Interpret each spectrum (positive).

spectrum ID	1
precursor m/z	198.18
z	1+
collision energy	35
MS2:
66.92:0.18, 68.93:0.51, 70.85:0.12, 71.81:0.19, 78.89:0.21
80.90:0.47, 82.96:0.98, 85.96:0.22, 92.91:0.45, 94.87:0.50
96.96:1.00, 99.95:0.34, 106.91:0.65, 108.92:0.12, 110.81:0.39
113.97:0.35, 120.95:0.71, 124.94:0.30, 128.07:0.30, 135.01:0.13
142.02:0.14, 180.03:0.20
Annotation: Tentative composition C12H24NO+. This spectrum alone may not be enough to confirm it. It comes off at 57.8 min.

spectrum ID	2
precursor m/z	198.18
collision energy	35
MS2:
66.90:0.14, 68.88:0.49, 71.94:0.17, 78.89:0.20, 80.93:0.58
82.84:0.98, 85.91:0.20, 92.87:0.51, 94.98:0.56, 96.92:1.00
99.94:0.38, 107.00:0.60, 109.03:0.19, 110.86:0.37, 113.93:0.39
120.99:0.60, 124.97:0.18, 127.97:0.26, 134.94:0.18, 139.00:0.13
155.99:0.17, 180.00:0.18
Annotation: Tentative composition C12H24NO+. This spectrum alone may not be enough to confirm it. It comes off at 57.8 min.

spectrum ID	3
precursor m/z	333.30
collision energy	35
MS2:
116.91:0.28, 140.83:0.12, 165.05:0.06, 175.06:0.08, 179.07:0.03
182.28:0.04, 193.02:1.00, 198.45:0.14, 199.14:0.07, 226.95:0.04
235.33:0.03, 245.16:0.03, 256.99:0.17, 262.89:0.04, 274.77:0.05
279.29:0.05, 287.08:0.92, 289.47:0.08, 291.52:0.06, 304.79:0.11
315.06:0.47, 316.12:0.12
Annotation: Tentative composition C19H41O4+. This spectrum alone may not be enough to confirm it. It comes off at 57.9 min.

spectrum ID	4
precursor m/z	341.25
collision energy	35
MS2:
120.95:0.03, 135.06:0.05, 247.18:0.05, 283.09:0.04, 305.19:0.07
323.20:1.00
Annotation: Tentative composition C23H33O2+. This spectrum alone may not be enough to confirm it. It comes off at 58.1 min.

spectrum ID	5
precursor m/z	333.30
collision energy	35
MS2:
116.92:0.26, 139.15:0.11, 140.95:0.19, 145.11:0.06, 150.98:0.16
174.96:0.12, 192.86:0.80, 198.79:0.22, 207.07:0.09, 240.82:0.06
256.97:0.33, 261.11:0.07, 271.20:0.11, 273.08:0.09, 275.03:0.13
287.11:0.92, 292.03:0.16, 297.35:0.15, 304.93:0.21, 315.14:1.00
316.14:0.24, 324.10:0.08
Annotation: Tentative composition C19H41O4+. This spectrum alone may not be enough to confirm it. It comes off at 58.3 min.

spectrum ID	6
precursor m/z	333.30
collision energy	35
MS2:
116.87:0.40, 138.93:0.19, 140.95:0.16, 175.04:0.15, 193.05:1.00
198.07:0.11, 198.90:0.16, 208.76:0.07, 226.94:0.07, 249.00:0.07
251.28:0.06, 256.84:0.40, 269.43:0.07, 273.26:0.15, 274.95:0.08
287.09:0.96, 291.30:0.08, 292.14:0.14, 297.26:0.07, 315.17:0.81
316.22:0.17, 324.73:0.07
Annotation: Tentative composition C19H41O4+. This spectrum alone may not be enough to confirm it. It comes off at 58.3 min.

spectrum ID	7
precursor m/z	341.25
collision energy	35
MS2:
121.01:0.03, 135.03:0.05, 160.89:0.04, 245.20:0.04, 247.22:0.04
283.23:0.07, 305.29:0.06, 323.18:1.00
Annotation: Tentative composition C23H33O2+. This spectrum alone may not be enough to confirm it. It comes off at 58.6 min.

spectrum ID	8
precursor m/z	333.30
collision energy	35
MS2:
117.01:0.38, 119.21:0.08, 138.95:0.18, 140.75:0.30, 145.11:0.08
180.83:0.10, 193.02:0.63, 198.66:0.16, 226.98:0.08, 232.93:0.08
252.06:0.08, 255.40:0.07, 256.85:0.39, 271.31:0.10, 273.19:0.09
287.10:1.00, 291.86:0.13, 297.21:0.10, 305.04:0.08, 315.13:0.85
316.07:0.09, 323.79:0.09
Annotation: Tentative composition C19H41O4+. This spectrum alone may not be enough to confirm it. It comes off at 58.7 min.

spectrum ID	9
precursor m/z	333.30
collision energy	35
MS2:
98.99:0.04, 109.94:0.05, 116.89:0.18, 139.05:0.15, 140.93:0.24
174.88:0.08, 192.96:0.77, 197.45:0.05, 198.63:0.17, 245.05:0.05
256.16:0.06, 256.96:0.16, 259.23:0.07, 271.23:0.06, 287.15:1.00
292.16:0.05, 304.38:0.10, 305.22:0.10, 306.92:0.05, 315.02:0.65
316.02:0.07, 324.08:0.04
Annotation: Tentative composition C19H41O4+. This spectrum alone may not be enough to confirm it. It comes off at 58.8 min.

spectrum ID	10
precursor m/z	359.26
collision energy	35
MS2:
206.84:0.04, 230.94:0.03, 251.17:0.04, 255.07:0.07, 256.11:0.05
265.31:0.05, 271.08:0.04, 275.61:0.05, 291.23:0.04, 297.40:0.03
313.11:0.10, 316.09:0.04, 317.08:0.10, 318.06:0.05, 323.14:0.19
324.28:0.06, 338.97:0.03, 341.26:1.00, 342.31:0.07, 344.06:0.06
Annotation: Tentative composition C23H35O3+. This spectrum alone may not be enough to confirm it. It comes off at 58.9 min.

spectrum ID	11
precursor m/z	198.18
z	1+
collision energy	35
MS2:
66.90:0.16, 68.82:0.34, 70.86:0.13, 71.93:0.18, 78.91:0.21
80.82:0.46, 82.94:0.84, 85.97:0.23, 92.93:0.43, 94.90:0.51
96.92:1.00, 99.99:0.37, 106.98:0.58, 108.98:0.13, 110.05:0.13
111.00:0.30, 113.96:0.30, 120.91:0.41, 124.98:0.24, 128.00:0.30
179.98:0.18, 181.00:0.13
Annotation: Tentative composition C12H24NO+. This spectrum alone may not be enough to confirm it. It comes off at 59.1 min.

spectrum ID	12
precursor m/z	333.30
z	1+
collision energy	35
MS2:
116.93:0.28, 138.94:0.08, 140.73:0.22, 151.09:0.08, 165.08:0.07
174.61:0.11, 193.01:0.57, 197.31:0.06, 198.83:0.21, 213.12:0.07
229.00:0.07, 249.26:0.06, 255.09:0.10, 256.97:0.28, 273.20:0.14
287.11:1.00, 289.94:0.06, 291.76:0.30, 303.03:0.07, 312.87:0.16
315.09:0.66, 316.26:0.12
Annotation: Tentative composition C19H41O4+. This spectrum alone may not be enough to confirm it. It comes off at 59.1 min.

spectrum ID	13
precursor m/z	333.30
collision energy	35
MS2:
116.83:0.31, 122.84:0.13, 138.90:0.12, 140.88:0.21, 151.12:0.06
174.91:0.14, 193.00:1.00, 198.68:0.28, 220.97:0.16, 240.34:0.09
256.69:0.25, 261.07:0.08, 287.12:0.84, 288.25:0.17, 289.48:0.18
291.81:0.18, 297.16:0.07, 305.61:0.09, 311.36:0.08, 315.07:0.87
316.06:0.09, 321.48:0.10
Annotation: Tentative composition C19H41O4+. This spectrum alone may not be enough to confirm it. It comes off at 59.2 min.

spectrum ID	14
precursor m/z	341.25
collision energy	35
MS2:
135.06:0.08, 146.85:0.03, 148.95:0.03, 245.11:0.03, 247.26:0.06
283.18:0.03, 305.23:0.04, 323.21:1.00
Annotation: Tentative composition C23H33O2+. This spectrum alone may not be enough to confirm it. It comes off at 59.4 min.

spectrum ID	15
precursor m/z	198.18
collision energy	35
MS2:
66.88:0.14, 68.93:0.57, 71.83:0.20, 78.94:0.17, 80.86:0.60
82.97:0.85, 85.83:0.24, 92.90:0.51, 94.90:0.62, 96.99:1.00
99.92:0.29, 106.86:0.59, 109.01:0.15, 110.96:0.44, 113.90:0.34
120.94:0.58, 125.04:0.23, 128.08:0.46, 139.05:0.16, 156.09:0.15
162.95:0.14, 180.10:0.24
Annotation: Tentative composition C12H24NO+. This spectrum alone may not be enough to confirm it. It comes off at 59.5 min.

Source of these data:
Mass spectrometer: LTQ-FT (Thermo Fisher Scientific)
Sample: a blank or control run
Dataset: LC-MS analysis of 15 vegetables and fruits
